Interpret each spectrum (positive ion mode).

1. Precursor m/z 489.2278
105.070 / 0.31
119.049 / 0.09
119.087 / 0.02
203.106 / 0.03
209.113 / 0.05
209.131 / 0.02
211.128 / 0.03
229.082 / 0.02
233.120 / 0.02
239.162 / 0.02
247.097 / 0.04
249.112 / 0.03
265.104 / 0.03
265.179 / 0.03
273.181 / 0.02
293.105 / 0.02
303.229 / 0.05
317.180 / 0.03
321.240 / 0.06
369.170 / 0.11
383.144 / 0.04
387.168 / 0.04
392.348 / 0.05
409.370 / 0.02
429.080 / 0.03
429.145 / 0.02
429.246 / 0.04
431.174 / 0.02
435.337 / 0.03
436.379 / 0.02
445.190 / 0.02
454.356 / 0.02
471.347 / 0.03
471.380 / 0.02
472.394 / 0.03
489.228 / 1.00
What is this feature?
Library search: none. No confident formula. Low-mass fragments fit 119.087 C9H11+, 105.070 C8H9+. tR 1.5 min.

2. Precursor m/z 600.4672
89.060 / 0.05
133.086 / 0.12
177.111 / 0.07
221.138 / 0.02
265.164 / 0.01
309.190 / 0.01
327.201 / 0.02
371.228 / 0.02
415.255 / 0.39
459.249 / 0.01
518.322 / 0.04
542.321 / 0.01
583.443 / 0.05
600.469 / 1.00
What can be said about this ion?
[M+NH4]+ of C30H62O10; a weak lead is Polidocanol, CCCCCCCCCCCCOCCOCCOCCOCCOCCOCCOCCOCCOCCO or something close to it. Class: Organooxygen compounds. Confidence 0.65. tR 1.5 min.
Fragment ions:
600.469 = C30H66NO10+ precursor
583.443 = C30H63O10+ loss of NH3
415.255 = C18H39O10+ loss of C12H27N
371.228 = C16H35O9+
221.138 = C10H21O5+
177.111 = C8H17O4+
133.086 = C6H13O3+
89.060 = C4H9O2+
Chance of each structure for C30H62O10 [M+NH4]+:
Polidocanol, CCCCCCCCCCCCOCCOCCOCCOCCOCCOCCOCCOCCOCCO, p=65%
CCCCCCCCCCC(C)OCCOCCOCCOCCOCCOCCOCCOCCOCCO (in silico), p=3%
none of these, p=32%

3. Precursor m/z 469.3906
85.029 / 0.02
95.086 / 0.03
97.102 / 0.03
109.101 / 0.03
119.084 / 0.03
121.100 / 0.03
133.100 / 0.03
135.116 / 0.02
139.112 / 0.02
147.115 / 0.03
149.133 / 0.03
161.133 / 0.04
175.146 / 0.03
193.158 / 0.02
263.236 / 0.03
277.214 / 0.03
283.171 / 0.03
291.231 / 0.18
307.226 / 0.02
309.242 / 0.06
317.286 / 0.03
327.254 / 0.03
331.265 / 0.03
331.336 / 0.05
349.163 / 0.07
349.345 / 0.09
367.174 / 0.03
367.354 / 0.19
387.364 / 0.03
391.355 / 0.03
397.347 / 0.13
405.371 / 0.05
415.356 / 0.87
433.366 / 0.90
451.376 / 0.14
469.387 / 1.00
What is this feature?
C28H53O5+; most likely C28H52O5 as [M+H]+. No structure assigned. Confidence 0.87. tR 1.5 min.
Fragment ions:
469.387 = C28H53O5+ precursor
451.376 = C28H51O4+ loss of H2O
433.366 = C28H49O3+ loss of 2 H2O
415.356 = C28H47O2+ loss of 3 H2O
405.371 = C27H49O2+ loss of CH2O2 + H2O
397.347 = C28H45O+ loss of H8O4
367.354 = C24H47O2+ loss of C4H6O3
349.345 = C24H45O+ loss of C4H8O4
331.336 = C24H43+ loss of C4H10O5
309.242 = C19H33O3+ loss of C9H20O2
161.133 = C12H17+

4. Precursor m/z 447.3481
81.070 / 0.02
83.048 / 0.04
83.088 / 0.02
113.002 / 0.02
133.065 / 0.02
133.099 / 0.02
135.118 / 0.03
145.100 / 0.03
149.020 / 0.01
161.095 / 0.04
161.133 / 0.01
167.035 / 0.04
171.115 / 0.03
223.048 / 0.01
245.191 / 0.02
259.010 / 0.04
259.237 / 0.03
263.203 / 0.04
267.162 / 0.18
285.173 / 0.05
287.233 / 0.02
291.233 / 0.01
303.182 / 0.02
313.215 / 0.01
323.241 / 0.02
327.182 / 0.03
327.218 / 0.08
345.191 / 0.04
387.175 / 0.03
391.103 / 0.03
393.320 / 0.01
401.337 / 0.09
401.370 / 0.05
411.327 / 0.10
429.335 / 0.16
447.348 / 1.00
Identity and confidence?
Best ion formula, uncertain: C28H47O4+. tR 1.6 min.

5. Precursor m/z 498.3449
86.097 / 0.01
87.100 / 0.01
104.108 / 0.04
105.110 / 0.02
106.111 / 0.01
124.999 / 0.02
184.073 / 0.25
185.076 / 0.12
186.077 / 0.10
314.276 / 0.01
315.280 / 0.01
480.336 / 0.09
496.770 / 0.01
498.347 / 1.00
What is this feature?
Best ion formula, uncertain: C24H51NO7P+. What was isolated is the M+2 isotope of that ion. Confidence 0.75. tR 1.6 min.

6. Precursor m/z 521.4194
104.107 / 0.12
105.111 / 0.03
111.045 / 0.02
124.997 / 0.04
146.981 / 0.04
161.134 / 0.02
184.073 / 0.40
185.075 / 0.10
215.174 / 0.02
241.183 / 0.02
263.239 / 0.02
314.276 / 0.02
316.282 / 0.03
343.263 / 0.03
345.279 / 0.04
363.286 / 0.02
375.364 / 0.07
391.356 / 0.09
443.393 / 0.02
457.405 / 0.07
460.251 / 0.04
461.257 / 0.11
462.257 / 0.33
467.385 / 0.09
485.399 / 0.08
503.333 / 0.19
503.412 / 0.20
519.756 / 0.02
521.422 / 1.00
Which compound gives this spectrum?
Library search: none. No confident formula. Precursor loses 2 H2O to 485.399, 3 H2O to 467.385, CH2O2 + H2O to 457.405, C6H10O4 to 375.364. Low-mass fragments fit 111.045 C6H7O2+, 104.107 C5H14NO+. tR 1.6 min.

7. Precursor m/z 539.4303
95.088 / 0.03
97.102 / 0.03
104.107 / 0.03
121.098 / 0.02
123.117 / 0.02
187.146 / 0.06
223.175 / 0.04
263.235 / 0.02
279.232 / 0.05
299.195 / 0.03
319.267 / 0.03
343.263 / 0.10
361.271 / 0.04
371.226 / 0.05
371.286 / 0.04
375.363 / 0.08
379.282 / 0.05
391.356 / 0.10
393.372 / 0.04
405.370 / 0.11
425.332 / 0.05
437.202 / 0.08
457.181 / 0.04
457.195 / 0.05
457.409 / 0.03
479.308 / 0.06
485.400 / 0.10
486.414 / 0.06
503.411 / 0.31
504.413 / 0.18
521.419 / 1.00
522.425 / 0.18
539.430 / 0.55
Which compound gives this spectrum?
Best ion formula, uncertain: C32H59O6+. Confidence 0.77. tR 1.6 min.
Fragment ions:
539.430 = C32H59O6+ precursor
521.419 = C32H57O5+ loss of H2O
503.411 = C32H55O4+ loss of 2 H2O
485.400 = C32H53O3+ loss of 3 H2O
405.370 = C27H49O2+ loss of C5H10O4
393.372 = C26H49O2+ loss of C6H10O4
391.356 = C26H47O2+ loss of C6H12O4
379.282 = C23H39O4+ loss of C9H20O2
375.363 = C26H47O+ loss of C6H12O5
279.232 = C18H31O2+
Chance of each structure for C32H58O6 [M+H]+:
13,20-dioxodotriacontanedioic acid, O=C(O)CCCCCCCCCCCC(=O)CCCCCCC(=O)CCCCCCCCCCCC(=O)O, p=10%
none of these, p=90%

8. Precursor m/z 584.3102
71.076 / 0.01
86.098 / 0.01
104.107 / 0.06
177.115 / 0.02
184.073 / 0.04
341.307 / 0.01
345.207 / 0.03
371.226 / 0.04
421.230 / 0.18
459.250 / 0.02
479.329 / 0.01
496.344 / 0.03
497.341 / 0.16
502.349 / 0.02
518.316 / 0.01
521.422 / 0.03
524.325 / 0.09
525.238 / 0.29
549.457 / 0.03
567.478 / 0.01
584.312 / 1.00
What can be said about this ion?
A weak lead: LPC 20:3, C28H52NO7P, [M+K]+. Another ion of the same compound would help confirm this. Confidence 0.66. tR 1.6 min.
Fragment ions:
584.312 = C28H52KNO7P+ precursor
525.238 = C25H43KO7P+ loss of C3H9N
497.341 = C28H50O5P+ loss of H2KNO2
479.329 = C28H48O4P+ loss of H4KNO3
104.107 = C5H14NO+

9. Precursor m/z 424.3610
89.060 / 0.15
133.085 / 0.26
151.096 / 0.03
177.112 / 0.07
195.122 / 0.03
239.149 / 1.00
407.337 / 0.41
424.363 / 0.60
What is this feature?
[M+NH4]+ of C22H46O6; probably Laureth-5, CCCCCCCCCCCCOCCOCCOCCOCCOCCO or a near isomer. Class: Organooxygen compounds. Confidence 0.78. tR 1.7 min.
Fragment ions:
424.363 = C22H50NO6+ precursor
407.337 = C22H47O6+ loss of NH3
239.149 = C10H23O6+ loss of C12H27N
Chance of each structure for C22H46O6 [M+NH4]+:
Laureth-5, CCCCCCCCCCCCOCCOCCOCCOCCOCCO, p=78%
CCCCCCCCCCC(C)OCCOCCOCCOCCOCCO, p=4%
none of these, p=18%

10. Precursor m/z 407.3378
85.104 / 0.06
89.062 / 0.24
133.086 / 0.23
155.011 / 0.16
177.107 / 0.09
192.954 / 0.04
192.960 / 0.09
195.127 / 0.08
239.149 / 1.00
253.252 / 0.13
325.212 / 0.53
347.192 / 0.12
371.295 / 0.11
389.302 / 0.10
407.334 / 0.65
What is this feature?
[M+H]+ of C22H46O6; a weak lead is Laureth-5, CCCCCCCCCCCCOCCOCCOCCOCCOCCO or something close to it. tR 1.8 min.

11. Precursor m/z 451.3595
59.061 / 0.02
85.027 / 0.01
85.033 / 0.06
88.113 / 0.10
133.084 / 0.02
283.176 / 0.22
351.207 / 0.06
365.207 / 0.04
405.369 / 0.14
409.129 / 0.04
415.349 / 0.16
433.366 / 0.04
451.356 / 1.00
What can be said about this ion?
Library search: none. No confident formula. Low-mass fragments fit 88.113 C5H14N+, 59.061 C2H7N2+. tR 1.8 min.

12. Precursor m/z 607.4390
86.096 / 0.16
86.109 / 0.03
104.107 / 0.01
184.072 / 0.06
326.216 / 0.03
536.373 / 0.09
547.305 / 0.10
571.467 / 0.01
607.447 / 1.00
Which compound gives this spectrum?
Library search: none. No confident formula. Low-mass fragments fit 104.107 C5H14NO+, 86.096 C5H12N+. tR 1.8 min.

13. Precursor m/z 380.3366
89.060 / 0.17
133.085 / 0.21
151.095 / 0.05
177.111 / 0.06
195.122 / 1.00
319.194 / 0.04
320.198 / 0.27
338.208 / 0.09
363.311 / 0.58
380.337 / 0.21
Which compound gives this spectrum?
[M+NH4]+ of C20H42O5; probably 3,6,9,12-Tetraoxatetracosan-1-ol, CCCCCCCCCCCCOCCOCCOCCOCCO or a near isomer. Class: Organooxygen compounds. Confidence 0.78. tR 1.8 min.
Fragment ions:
380.337 = C20H46NO5+ precursor
363.311 = C20H43O5+ loss of NH3
195.122 = C8H19O5+ loss of C12H27N
151.095 = C6H15O4+
Chance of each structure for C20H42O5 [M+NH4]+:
3,6,9,12-Tetraoxatetracosan-1-ol, CCCCCCCCCCCCOCCOCCOCCOCCO, p=78%
2-[2-[2-[2-(3-methylundecoxy)ethoxy]ethoxy]ethoxy]ethanol, CCCCCCCCC(C)CCOCCOCCOCCOCCO, p=4%
none of these, p=18%

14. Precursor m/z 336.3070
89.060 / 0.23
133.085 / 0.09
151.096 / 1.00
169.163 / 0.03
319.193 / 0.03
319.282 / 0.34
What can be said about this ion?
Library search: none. No confident formula. Precursor loses NH3 to 319.282. Low-mass fragments fit 89.060 C4H9O2+. tR 1.9 min.

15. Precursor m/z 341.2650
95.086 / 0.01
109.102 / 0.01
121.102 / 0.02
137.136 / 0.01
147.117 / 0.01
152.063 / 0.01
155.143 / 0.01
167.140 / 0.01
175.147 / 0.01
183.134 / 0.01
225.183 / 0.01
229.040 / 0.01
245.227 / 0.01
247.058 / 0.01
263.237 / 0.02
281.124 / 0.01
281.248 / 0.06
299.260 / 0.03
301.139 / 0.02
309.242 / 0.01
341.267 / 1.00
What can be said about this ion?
[M+Na]+ of C18H38O4; a weak lead is Triethylene Glycol Monododecyl Ether, CCCCCCCCCCCCOCCOCCOCCO or something close to it. Class: Organooxygen compounds. Another ion of the same compound would help confirm this. Confidence 0.59. tR 1.9 min.
Fragment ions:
341.267 = C18H38NaO4+ precursor
309.242 = C17H34NaO3+ loss of CH4O
299.260 = C18H35O3+ loss of H3NaO
281.248 = C18H33O2+ loss of H5NaO2
263.237 = C18H31O+ loss of H7NaO3
245.227 = C18H29+ loss of H9NaO4
225.183 = C12H26NaO2+ loss of C6H12O2
183.134 = C9H20NaO2+ loss of C9H18O2
175.147 = C13H19+ loss of C5H19NaO4
167.140 = C9H20NaO+ loss of C9H18O3
155.143 = C10H19O+ loss of C8H19NaO3
147.117 = C11H15+ loss of C7H23NaO4
121.102 = C9H13+
109.102 = C8H13+
95.086 = C7H11+

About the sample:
Source: Homo sapiens
Study design: Serum lipidomics of patients with secondary progressive multiple sclerosis (SPMS) compared with benign multiple sclerosis (BMS). The aim is to find lipid biomarkers that distinguish SPMS from BMS. Pooled plasma, lipid standards and experiment pool runs serve as controls.
Preparation in this study: Serum lipid extraction.
Clinical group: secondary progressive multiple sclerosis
Method: LC-QTOF positive mode
Material: serum
Title: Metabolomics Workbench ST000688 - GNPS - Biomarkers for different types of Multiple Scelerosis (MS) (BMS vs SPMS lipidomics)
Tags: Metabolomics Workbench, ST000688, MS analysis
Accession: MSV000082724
